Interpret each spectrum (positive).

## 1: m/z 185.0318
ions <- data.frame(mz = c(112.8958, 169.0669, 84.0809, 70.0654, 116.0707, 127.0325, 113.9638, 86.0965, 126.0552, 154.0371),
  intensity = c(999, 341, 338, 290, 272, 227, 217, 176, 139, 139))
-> Composition C5H10KN2O3+; not identified further. This ion alone may not settle the call. Much of the strong signal is not assigned to this ion. RT = 24 s

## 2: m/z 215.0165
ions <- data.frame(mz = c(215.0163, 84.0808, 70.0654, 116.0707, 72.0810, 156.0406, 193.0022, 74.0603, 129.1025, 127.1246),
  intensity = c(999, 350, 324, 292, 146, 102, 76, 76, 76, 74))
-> Unknown. RT = 26 s

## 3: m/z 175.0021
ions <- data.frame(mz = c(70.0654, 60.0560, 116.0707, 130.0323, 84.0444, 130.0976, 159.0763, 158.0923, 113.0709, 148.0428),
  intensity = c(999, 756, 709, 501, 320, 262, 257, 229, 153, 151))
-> Not annotated. RT = 27 s

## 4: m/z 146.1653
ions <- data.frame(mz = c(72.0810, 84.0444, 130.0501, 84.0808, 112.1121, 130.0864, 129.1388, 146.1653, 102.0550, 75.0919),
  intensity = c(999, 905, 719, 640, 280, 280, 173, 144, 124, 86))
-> [M+H]+ of C7H19N3: spermidine, NCCCCNCCCN. Much of the strong signal is not assigned to this ion. RT = 24 s

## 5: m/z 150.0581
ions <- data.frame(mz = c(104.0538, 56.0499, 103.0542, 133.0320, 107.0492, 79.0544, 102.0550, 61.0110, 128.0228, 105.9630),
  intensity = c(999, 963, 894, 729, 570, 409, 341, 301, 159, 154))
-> Likely Methionine, CSCCC(N)C(=O)O (C5H11NO2S, [M+H]+). Likely class: Carboxylic acids and derivatives. Estimated probability 0.84. RT = 33 s.
Peak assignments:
  56.0499: C3H6N+ (loss of C2H6O2S)
  61.0110: C2H5S+ (loss of C3H7NO2)
  102.0550: C4H8NO2+ (loss of CH4S)
  104.0538: C4H10NS+ (loss of CH2O2)
  133.0320: C5H9O2S+ (loss of NH3)
Chance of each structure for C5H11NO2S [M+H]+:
  Methionine, CSCCC(N)C(=O)O 0.84
  other 0.16

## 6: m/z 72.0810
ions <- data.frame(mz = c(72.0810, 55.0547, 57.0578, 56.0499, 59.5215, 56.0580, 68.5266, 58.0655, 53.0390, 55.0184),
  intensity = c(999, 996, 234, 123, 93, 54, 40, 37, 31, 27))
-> Ion formula probably C4H10N+. Possibly formed in the source. Estimated probability 0.87. RT = 31 s.
Peak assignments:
  55.0547: C4H7+ (loss of NH3)
  56.0499: C3H6N+ (loss of CH4)
  72.0810: C4H10N+ precursor

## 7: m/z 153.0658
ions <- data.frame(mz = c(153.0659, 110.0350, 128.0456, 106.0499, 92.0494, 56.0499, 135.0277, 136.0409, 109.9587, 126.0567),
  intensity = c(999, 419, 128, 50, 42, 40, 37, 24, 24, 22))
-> Low-mass fragments fit 92.0494 C6H6N+, 56.0499 C3H6N+. RT = 28 s

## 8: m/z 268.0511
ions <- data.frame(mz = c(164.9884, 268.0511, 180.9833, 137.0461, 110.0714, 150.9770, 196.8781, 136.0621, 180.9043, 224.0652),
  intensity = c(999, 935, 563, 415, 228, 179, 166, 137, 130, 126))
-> Likely Ergothioneine, C[N+](C)(C)C(Cc1cnc([S-])[nH]1)C(=O)O (C9H15N3O2S, [M+K]+). Likely class: Carboxylic acids and derivatives. This ion alone may not settle the call. Estimated probability 0.71. RT = 24 s.
Peak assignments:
  110.0714: C5H8N3+ histidine immonium
  136.0621: C7H8N2O+•
  137.0461: C7H7NO2+•
  150.9770: C3H2KN3O2+•
  164.9884: C5H6KN2S+
  180.9833: C5H6KN2OS+ (loss of C4H9NO)
  268.0511: C9H15KN3O2S+ precursor

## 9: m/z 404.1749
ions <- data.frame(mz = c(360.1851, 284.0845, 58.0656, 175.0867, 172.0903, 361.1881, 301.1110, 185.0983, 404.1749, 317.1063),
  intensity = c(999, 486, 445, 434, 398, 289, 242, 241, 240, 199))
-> Mass differences fit CO2 to 360.1851. Low-mass fragments fit 58.0656 C3H8N+. RT = 26 s

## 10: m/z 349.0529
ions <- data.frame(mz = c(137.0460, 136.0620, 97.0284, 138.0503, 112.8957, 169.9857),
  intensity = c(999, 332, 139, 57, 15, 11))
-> [M+H]+ of C10H13N4O8P; best candidate, uncertain: Inosine-5'-monophosphate, O=c1nc[nH]c2c1ncn2C1OC(COP(=O)(O)O)C(O)C1O. Likely class: Purine nucleotides. Estimated probability 0.68. RT = 25 s.
Peak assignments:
  97.0284: C5H5O2+
  137.0460: C5H5N4O+
Chance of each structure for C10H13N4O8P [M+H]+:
  Inosine-5'-monophosphate, O=c1nc[nH]c2c1ncn2C1OC(COP(=O)(O)O)C(O)C1O 0.68
  other 0.32

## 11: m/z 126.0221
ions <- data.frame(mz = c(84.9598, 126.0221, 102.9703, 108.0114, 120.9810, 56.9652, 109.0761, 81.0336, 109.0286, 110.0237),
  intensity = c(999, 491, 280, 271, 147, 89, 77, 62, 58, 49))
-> Composition C2H8NO3S+; not identified further. Much of the strong signal is not assigned to this ion. RT = 31 s

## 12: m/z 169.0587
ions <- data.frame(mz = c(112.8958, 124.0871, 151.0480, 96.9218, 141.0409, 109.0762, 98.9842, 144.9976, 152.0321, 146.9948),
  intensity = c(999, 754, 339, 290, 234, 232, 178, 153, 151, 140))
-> Ion formula probably C5H10N2NaO3+. A better scan would help confirm this. Much of the strong signal is not assigned to this ion. RT = 29 s

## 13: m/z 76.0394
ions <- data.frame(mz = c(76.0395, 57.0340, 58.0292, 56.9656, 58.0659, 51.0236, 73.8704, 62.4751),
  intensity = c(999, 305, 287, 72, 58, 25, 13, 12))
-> Composition C2H6NO2+; not identified further. RT = 33 s

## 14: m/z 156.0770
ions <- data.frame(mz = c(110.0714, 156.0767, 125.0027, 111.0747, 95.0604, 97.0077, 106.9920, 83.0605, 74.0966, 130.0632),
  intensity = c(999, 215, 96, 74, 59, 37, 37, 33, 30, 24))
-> Likely histidine, NC(Cc1c[nH]cn1)C(=O)O (C6H9N3O2, [M+H]+). Likely class: Carboxylic acids and derivatives. Estimated probability 0.89. RT = 29 s.
Peak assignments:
  95.0604: C5H7N2+ (loss of CH3NO2)
  110.0714: C5H8N3+ histidine immonium
  156.0767: C6H10N3O2+ precursor
Chance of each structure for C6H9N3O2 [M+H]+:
  histidine, NC(Cc1c[nH]cn1)C(=O)O 0.89
  other 0.11

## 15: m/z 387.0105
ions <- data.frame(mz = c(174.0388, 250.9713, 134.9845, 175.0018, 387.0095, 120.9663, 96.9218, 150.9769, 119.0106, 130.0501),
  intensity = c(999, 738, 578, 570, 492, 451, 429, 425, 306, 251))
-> [M+K]+ of C10H13N4O8P; best candidate, uncertain: Inosine-5'-monophosphate, O=c1nc[nH]c2c1ncn2C1OC(COP(=O)(O)O)C(O)C1O. Estimated probability 0.64. RT = 24 s.
Peak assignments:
  130.0501: C5H8NO3+
  387.0095: C10H13KN4O8P+ precursor
Chance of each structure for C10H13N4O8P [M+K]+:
  Inosine-5'-monophosphate, O=c1nc[nH]c2c1ncn2C1OC(COP(=O)(O)O)C(O)C1O 0.64
  other 0.36

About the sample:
Species: Mus musculus
Mass spectrometer: Q-Exactive
Preparation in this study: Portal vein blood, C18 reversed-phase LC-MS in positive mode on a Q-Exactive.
Sample: medium: high-fat diet; method: C18 reversed-phase, positive mode, Q-Exactive; material: portal vein blood; genotype: LDLR knockout
Title: Mouse Blood Metabolites
Keywords: Mouse, Blood
